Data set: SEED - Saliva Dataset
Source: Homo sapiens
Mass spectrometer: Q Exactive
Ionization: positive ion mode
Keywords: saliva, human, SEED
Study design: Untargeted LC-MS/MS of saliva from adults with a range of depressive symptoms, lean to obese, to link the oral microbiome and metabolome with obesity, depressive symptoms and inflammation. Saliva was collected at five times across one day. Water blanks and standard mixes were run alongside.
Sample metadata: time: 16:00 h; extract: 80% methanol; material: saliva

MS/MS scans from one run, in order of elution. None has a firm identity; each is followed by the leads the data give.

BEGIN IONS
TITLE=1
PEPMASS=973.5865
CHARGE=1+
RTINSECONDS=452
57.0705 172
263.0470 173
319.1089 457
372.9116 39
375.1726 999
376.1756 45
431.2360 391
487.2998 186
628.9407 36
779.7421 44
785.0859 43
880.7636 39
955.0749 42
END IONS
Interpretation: Best ion formula, uncertain: C58H87O8P2+.
Structure candidates for C29H43O4P [2M+H]+, most likely first: CC(C)(C)c1cc2c(c(C(C)(C)C)c1)OP(=O)(O)Oc1c(cc(C(C)(C)C)cc1C(C)(C)C)C2, p=0.30; other, p=0.70
Peaks: 57.0705: C4H9+; 263.0470: C13H12O4P+; 319.1089: C17H20O4P+; 375.1726: C21H28O4P+; 487.2998: C36H39O+

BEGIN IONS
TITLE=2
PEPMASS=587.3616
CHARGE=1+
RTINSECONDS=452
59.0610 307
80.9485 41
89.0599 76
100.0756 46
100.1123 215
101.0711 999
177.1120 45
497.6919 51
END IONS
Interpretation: Low-mass fragments fit 101.0711 C4H9N2O+, 100.1123 C6H14N+, 89.0599 C4H9O2+, 59.0610 C2H7N2+.

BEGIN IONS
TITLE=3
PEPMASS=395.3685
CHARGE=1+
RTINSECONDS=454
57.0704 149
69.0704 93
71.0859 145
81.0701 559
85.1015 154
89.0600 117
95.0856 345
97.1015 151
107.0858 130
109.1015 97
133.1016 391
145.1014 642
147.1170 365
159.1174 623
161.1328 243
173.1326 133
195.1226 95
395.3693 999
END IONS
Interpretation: C29H47+; most likely C29H50O2 as [M+H-2H2O]+. No structure assigned.
Peaks: 57.0704: C4H9+; 69.0704: C5H9+; 71.0859: C5H11+; 81.0701: C6H9+; 85.1015: C6H13+; 95.0856: C7H11+; 97.1015: C7H13+; 107.0858: C8H11+; 109.1015: C8H13+; 133.1016: C10H13+; 145.1014: C11H13+; 147.1170: C11H15+; 159.1174: C12H15+; 161.1328: C12H17+; 173.1326: C13H17+; 395.3693: precursor

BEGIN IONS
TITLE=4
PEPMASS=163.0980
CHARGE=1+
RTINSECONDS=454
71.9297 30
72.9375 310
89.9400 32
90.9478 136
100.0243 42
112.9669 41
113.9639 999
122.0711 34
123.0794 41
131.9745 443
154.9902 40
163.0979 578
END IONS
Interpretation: Best ion formula, uncertain: C8H11N4+. This scan alone may not settle the call. Much of the strong signal is not assigned to this ion.

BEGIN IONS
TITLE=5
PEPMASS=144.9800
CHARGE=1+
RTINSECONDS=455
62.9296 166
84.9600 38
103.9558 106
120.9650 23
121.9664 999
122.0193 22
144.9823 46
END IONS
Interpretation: Likely inorganic or metal-containing ion.

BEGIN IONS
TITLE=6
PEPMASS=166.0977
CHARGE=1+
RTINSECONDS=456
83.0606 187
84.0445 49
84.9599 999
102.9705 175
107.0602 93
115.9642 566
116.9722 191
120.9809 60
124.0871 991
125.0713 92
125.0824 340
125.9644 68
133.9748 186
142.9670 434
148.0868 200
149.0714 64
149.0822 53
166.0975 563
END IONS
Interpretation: Best ion formula, uncertain: C8H12N3O+. Much of the strong signal is not assigned to this ion.

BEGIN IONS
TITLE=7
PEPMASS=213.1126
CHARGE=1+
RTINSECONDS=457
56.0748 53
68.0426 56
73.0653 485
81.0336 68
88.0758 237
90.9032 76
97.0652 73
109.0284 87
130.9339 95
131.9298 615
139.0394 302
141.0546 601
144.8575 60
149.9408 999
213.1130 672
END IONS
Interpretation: Composition C11H17O4+; not identified further. This scan alone may not settle the call.

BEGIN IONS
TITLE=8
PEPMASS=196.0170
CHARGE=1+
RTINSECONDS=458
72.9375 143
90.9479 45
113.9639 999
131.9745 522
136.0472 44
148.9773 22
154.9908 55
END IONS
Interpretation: Likely inorganic or metal-containing ion.

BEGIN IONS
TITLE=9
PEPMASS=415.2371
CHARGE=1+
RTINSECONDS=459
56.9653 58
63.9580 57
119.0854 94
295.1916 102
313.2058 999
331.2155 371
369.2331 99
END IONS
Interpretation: Ranked ion formulas (unconfirmed): C19H35N4O4S+ (84% of fragment height). Low-mass fragments fit 119.0854 C9H11+.

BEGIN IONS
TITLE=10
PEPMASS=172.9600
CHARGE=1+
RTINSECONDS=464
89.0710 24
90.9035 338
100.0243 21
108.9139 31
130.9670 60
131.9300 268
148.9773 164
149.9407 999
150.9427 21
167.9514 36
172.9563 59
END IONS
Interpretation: Likely inorganic or metal-containing ion.

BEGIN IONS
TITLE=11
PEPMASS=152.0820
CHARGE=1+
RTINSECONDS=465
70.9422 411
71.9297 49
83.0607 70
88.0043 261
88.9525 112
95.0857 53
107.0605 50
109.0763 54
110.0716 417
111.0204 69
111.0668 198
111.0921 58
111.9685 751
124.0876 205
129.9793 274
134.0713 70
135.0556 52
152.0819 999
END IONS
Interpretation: Best ion formula, uncertain: C7H10N3O+. This scan alone may not settle the call.

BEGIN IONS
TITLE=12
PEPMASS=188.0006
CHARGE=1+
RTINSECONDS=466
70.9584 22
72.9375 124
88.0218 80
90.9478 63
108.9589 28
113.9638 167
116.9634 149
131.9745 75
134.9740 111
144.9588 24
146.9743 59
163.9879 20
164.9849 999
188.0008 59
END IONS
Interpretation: Likely inorganic or metal-containing ion.

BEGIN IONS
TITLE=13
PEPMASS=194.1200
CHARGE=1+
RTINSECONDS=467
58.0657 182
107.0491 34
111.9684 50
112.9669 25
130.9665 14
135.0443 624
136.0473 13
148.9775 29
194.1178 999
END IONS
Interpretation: C11H16NO2+; most likely C11H15NO2 as [M+H]+. No structure assigned.
Structure candidates for C11H15NO2 [M+H]+, most likely first: Butyl 4-aminobenzoate, CCCCOC(=O)c1ccc(N)cc1, p=0.36; pentyl pyridine-4-carboxylate, CCCCCOC(=O)c1ccncc1, p=0.04; other, p=0.60
Peaks: 58.0657: C3H8N+ loss of C8H8O2; 107.0491: C7H7O+ loss of C4H9NO; 135.0443: C8H7O2+ loss of C3H9N; 194.1178: precursor

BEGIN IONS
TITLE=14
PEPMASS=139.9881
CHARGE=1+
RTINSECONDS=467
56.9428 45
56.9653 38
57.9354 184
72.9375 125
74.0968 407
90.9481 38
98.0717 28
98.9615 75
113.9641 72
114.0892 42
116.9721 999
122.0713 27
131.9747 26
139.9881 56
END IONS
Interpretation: Likely inorganic or metal-containing ion. This scan alone may not settle the call.

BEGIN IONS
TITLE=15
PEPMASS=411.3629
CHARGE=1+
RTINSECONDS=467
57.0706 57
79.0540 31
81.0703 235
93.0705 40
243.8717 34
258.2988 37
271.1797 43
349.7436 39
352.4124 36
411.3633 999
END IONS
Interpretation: Best ion formula, uncertain: C29H47O+.
Structure candidates for C29H46O [M+H]+, most likely first: Stigmasta-3,5-dien-7-one, CCC(CCC(C)C1CCC2C3C(=O)C=C4C=CCCC4(C)C3CCC12C)C(C)C, p=0.20; CCC(C=CC(C)C1CCC2C3CC(=O)C4=CCCCC4(C)C3CCC12C)C(C)C, p=0.11; CC(C)=CCCC(C)C1CCC2C3C=CC4CC(CC=O)CCC4(C)C3CCC12C, p=0.06; stigmast-1,4-dien-3-one, CCC(CCC(C)C1CCC2C3CCC4=CC(=O)C=CC4(C)C3CCC12C)C(C)C, p=0.06; other, p=0.57
Peaks: 57.0706: C4H9+; 79.0540: C6H7+; 81.0703: C6H9+; 93.0705: C7H9+; 411.3633: precursor

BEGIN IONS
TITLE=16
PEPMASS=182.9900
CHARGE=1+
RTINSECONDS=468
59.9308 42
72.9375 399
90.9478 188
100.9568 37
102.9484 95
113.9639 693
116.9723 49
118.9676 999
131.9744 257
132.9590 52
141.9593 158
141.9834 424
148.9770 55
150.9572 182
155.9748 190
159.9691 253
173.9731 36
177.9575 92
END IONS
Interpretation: Likely inorganic or metal-containing ion.

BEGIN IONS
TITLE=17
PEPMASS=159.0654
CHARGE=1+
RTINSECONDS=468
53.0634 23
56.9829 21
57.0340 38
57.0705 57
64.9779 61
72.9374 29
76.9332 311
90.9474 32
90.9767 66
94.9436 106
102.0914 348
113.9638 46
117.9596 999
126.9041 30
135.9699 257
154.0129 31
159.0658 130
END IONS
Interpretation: Best ion formula, uncertain: C7H11O4+. This spectrum alone may not be enough to confirm it. Much of the strong signal is not assigned to this ion.

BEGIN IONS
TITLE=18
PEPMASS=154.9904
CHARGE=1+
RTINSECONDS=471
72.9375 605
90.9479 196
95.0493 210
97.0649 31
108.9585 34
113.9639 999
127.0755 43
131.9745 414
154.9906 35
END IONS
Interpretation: Likely inorganic or metal-containing ion.

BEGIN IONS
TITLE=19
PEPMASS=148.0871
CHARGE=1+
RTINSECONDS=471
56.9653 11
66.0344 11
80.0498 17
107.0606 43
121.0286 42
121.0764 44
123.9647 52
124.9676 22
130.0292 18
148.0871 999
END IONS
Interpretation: Best ion formula, uncertain: C8H10N3+.

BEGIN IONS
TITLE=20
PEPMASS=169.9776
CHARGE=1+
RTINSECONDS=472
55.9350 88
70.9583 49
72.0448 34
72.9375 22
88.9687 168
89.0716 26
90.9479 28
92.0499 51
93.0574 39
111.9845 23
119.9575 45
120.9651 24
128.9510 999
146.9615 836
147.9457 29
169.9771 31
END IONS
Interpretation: Likely inorganic or metal-containing ion.

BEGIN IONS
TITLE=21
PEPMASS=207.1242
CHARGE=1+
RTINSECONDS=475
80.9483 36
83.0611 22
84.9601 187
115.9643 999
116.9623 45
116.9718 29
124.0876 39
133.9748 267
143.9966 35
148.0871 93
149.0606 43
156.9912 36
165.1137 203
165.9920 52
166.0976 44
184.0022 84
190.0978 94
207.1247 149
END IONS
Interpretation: Composition C10H15N4O+; not identified further. This scan alone may not settle the call. Much of the strong signal is not assigned to this ion.

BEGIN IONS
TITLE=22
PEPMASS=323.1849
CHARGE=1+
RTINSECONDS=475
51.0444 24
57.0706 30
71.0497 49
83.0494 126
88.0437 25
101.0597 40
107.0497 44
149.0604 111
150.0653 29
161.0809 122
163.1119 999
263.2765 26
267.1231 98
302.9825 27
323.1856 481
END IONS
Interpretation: Best ion formula, uncertain: C18H27O5+.
Structure candidates for C18H26O5 [M+H]+, most likely first: CC(C)(C)c1cc(CCC(=O)OCC2(CO)COC2)ccc1O (in silico), p=0.14; other, p=0.86
Peaks: 71.0497: C4H7O+; 83.0494: C5H7O+; 107.0497: C7H7O+; 149.0604: C9H9O2+ loss of C9H18O3; 161.0809: C7H13O4+ loss of C11H14O; 163.1119: C11H15O+ loss of C7H12O4; 267.1231: C14H19O5+ loss of C4H8; 323.1856: precursor

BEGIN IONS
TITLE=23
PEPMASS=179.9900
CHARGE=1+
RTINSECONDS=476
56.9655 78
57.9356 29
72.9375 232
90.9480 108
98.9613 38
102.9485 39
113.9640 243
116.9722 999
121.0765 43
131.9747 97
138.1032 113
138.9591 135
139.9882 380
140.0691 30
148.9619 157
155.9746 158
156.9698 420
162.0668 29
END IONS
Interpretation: Likely inorganic or metal-containing ion.

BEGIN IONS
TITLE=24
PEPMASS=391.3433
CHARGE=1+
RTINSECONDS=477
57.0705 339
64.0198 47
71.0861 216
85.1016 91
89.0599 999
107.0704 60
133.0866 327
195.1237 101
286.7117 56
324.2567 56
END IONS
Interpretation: Tentatively 2-[2-[2-(2-tetradecoxyethoxy)ethoxy]ethoxy]ethanol, CCCCCCCCCCCCCCOCCOCCOCCOCCO or a related isomer (C22H46O5, [M+H]+).
Structure candidates for C22H46O5 [M+H]+, most likely first: 2-[2-[2-(2-tetradecoxyethoxy)ethoxy]ethoxy]ethanol, CCCCCCCCCCCCCCOCCOCCOCCOCCO, p=0.65; other, p=0.35
Peaks: 57.0705: C4H9+; 71.0861: C5H11+; 85.1016: C6H13+; 107.0704: C4H11O3+; 195.1237: C8H19O5+ loss of C14H28

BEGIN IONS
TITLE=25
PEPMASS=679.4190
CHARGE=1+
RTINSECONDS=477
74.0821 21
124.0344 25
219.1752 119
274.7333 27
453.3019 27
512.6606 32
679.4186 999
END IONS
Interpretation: Best ion formula, uncertain: C39H60NaO8+.
Structure candidates for C39H60O8 [M+Na]+, most likely first: CC(C)(C)c1cc(CCC(=O)OCC(CO)(CO)COC(=O)CCc2cc(C(C)(C)C)c(O)c(C(C)(C)C)c2)cc(C(C)(C)C)c1O, p=0.34; other, p=0.66
Peaks: 219.1752: C15H23O+; 453.3019: C29H41O4+; 679.4186: precursor
